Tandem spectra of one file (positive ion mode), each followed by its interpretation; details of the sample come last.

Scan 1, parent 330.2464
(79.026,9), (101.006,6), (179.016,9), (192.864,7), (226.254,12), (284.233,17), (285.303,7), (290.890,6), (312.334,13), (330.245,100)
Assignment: Ion formula probably C18H36NO2S+. A better scan would help confirm this. Eluted at 5.1 min.

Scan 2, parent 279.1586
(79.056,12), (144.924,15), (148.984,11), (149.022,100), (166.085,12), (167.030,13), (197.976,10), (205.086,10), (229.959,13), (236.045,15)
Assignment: Ion C16H23O4+, likely [M+H]+ of C16H22O4; structure open. Class: Benzene and substituted derivatives. Confidence 0.88. Eluted at 5.1 min.
Candidates for C16H22O4 [M+H]+, with the chance of each: Dibutyl phthalate, CCCCOC(=O)c1ccccc1C(=O)OCCCC 0.17; di-sec-butyl phthalate, CCC(C)OC(=O)c1ccccc1C(=O)OC(C)CC 0.06; Diisobutyl phthalate, CC(C)COC(=O)c1ccccc1C(=O)OCC(C)C 0.05; Dibutyl terephthalate, CCCCOC(=O)c1ccc(C(=O)OCCCC)cc1 0.04; not listed 0.68
Assigned peaks: 149.022 C8H5O3+ (loss of C8H18O); 205.086 C12H13O3+ (loss of C4H10O)

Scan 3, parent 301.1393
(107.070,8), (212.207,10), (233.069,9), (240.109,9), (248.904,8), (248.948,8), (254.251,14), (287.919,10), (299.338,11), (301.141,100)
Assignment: Ion formula probably C16H22NaO4+. Another ion of the same compound would help confirm this. Eluted at 5.1 min.

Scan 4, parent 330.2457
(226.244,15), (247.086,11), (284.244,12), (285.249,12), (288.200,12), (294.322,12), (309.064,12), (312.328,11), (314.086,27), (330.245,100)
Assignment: Ion formula probably C18H36NO2S+. A better scan would help confirm this. Eluted at 5.1 min.

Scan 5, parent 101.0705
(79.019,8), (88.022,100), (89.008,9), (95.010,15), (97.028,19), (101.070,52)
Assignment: Ion C4H9N2O+, likely [M+H]+ of C4H8N2O; structure open. Some main peaks are unassigned, so the spectrum may be mixed. Eluted at 5.1 min.

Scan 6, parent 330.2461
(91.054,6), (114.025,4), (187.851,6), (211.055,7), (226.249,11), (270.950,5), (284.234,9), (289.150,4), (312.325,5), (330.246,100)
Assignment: Ion formula probably C18H36NO2S+. A better scan would help confirm this. Eluted at 5.2 min.

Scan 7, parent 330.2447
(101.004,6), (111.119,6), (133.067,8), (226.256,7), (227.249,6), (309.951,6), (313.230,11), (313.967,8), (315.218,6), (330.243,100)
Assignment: Ion formula probably C18H36NO2S+. A better scan would help confirm this. Eluted at 5.2 min.

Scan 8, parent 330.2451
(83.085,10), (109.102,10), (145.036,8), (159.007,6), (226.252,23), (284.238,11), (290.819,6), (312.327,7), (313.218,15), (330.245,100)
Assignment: Ion formula probably C18H36NO2S+. Eluted at 5.2 min.

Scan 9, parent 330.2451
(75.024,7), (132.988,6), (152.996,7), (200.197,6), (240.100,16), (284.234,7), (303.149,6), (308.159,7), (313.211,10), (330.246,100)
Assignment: Ion formula probably C18H36NO2S+. A better scan would help confirm this. Eluted at 5.2 min.

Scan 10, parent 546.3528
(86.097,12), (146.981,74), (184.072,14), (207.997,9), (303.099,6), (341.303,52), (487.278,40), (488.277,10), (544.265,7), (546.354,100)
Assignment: Ion formula probably C26H54NNaO7P+. Class: Glycerophospholipids. Confidence 0.68. Eluted at 5.2 min.
Assigned peaks: 86.097 C5H12N+; 146.981 C2H5NaO4P+; 207.997 C3H8NNaO6P+; 341.303 C21H41O3+; 487.278 C23H45NaO7P+ (loss of C3H9N); 546.354 C26H54NNaO7P+ (precursor)

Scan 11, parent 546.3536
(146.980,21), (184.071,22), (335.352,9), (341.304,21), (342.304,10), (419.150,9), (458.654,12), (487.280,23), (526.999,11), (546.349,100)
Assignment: Composition C26H54NNaO7P+; not identified further. A better scan would help confirm this. Eluted at 5.3 min.

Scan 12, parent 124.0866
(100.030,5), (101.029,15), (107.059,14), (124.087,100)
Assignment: Ion C6H10N3+, likely [M+H]+ of C6H9N3; structure open. Eluted at 5.3 min.

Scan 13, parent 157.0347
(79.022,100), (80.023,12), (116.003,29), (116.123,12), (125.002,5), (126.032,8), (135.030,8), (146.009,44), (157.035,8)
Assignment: Ion formula probably C4H13O2S2+. Confidence 0.89. Eluted at 5.3 min.
Assigned peaks: 79.022 C2H7OS+ (loss of C2H6OS); 157.035 C4H13O2S2+ (precursor)

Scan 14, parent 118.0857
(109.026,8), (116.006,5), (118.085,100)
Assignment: Ion formula probably C5H12NO2+. A better scan would help confirm this. Eluted at 5.4 min.

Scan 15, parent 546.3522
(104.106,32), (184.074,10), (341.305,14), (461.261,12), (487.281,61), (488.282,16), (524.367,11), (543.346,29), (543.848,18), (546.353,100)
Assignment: Composition C26H54NNaO7P+; not identified further. A better scan would help confirm this. Eluted at 5.4 min.

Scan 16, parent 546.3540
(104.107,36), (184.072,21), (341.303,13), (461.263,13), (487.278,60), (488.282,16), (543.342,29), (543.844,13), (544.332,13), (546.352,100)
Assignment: Ion formula probably C26H54NNaO7P+. Class: Glycerophospholipids. Confidence 0.68. Eluted at 5.4 min.
Assigned peaks: 104.107 C5H14NO+; 341.303 C21H41O3+; 461.263 C21H43NaO7P+ (loss of C5H11N); 487.278 C23H45NaO7P+ (loss of C3H9N); 546.352 C26H54NNaO7P+ (precursor)

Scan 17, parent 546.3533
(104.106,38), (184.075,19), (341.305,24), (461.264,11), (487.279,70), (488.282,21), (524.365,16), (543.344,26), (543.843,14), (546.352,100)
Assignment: Likely the lipid LPC 18:0 (C26H54NO7P, [M+Na]+). Confidence 0.82. Eluted at 5.5 min.
Assigned peaks: 104.106 C5H14NO+; 184.075 C12H10NO+; 341.305 C21H41O3+; 461.264 C21H43NaO7P+ (loss of C5H11N); 487.279 C23H45NaO7P+ (loss of C3H9N); 546.352 C26H54NNaO7P+ (precursor)

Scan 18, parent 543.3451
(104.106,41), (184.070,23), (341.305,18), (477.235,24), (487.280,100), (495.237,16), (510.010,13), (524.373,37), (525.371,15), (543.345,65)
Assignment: Neutral losses: C4H8 to 487.280. Small ions: 104.106 C5H14NO+. Eluted at 5.5 min.

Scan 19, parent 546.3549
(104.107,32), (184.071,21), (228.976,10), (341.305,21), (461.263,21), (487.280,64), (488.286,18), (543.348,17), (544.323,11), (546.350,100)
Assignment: A weak lead: LPC 18:0, C26H54NO7P, [M+Na]+. Another ion of the same compound would help confirm this. Confidence 0.58. Eluted at 5.5 min.
Assigned peaks: 104.107 C5H14NO+; 341.305 C21H41O3+; 461.263 C21H43NaO7P+ (loss of C5H11N); 487.280 C23H45NaO7P+ (loss of C3H9N); 546.350 C26H54NNaO7P+ (precursor)

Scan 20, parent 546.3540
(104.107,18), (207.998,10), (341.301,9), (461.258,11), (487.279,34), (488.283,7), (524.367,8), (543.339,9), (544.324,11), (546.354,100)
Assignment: Composition C26H54NNaO7P+; not identified further. A better scan would help confirm this. Eluted at 5.5 min.

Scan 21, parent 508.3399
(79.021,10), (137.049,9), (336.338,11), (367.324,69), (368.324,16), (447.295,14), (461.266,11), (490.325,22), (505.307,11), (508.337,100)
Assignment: Ion formula probably C25H51NO7P+. Eluted at 5.5 min.

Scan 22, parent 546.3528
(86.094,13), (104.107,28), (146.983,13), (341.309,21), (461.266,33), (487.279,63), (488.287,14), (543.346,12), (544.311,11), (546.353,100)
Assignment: A weak lead: LPC 18:0, C26H54NO7P, [M+Na]+. Confidence 0.68. Eluted at 5.5 min.
Assigned peaks: 104.107 C5H14NO+; 146.983 C4H4O4P+; 487.279 C23H45NaO7P+ (loss of C3H9N); 546.353 C26H54NNaO7P+ (precursor)

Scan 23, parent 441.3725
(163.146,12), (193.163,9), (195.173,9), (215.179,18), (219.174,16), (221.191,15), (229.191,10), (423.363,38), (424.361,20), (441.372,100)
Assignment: Composition C30H49O2+; not identified further. Eluted at 5.6 min.

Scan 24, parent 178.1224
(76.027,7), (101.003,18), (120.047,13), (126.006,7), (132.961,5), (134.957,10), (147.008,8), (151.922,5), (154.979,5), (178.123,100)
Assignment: Ion formula probably C11H16NO+. Eluted at 5.6 min.

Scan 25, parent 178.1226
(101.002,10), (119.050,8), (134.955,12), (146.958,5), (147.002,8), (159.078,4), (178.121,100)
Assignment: Ion formula probably C11H16NO+. Eluted at 5.6 min.

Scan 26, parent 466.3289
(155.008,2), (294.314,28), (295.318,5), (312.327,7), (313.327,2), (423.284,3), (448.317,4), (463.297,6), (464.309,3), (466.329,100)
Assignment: Likely the lipid LPE O-18:1 (C23H48NO6P, [M+H]+). A better scan would help confirm this. Confidence 0.74. Eluted at 5.6 min.
Assigned peaks: 294.314 C20H40N+ (loss of C3H9O6P); 423.284 C21H44O6P+ (loss of C2H5N); 448.317 C23H47NO5P+ (loss of H2O); 466.329 C23H49NO6P+ (precursor)

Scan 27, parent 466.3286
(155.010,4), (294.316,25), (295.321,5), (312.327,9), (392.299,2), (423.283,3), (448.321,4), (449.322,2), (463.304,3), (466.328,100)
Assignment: Composition C23H49NO6P+; not identified further. A better scan would help confirm this. Eluted at 5.7 min.

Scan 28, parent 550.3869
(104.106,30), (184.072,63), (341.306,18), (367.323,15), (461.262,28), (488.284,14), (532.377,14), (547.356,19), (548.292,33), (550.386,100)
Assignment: Likely the lipid LPC 20:1 (C28H56NO7P, [M+H]+). Eluted at 5.7 min.

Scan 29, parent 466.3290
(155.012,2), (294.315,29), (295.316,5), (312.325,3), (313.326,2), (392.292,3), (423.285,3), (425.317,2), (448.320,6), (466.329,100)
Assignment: A weak lead: LPE O-18:1, C23H48NO6P, [M+H]+. Confidence 0.65. Eluted at 5.7 min.
Assigned peaks: 294.315 C20H40N+ (loss of C3H9O6P); 312.325 C20H42NO+ (loss of C3H7O5P); 392.292 C20H43NO4P+ (loss of C3H6O2); 423.285 C21H44O6P+ (loss of C2H5N); 466.329 C23H49NO6P+ (precursor)

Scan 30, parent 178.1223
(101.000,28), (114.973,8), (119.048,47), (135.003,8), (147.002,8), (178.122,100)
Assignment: Composition C11H16NO+; not identified further. Eluted at 5.7 min.

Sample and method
Sample origin: Mus musculus
Acquired on: maXis
Dataset: CalTech murine model autism study
